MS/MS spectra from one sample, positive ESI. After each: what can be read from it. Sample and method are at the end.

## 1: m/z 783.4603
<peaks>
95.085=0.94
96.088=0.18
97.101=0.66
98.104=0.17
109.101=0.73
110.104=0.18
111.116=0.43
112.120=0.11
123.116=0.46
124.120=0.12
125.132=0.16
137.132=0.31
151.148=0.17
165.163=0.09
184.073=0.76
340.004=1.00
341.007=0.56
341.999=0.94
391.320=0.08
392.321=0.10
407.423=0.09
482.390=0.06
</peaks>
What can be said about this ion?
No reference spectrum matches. Formula: undetermined. By mass alone: 165.163 C12H21+, 151.148 C11H19+, 137.132 C10H17+, 125.132 C9H17+, 123.116 C9H15+, 111.116 C8H15+, 109.101 C8H13+, 97.101 C7H13+, 95.085 C7H11+. Observed at 66.8 min.

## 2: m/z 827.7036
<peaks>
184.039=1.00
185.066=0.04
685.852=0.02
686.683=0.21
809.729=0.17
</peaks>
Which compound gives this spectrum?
Likely the lipid HexCer 42:2;O2 (C48H91NO8, [M+NH4]+). This scan alone may not settle the call. Observed at 63.1 min.
Assigned peaks: 184.039: C11H6NO2+

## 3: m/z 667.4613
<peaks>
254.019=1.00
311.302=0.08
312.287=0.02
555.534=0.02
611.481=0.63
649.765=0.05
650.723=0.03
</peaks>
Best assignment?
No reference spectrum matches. Ranked ion formulas (unconfirmed): C33H68N2O9P+, score 0.18. Observed at 64.1 min.

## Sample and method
Species: Homo sapiens
Instrument: LTQ Orbitrap Velos
Time: 0 h
Material: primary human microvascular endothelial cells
Extract: MPLEx chloroform phase (lipids)
Method: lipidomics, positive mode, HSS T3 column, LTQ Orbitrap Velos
Treatment: mock infection
Title: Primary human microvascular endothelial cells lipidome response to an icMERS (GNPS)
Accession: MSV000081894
